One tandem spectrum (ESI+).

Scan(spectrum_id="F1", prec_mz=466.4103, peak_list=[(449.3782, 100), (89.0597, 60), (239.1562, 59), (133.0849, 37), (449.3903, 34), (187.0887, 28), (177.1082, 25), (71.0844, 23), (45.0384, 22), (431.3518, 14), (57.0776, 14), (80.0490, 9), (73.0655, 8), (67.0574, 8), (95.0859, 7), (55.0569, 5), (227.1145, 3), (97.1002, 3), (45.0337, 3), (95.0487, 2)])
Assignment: Ion formula probably C25H56NO6+. This scan alone may not settle the call. It comes off at 9.1 min.

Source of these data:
Source given for the study: unidentified soil organisms
Acquired on: TripleTOF 5600
Sample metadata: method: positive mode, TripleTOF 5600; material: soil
Data set: Nitrogen deposition soil samples
MassIVE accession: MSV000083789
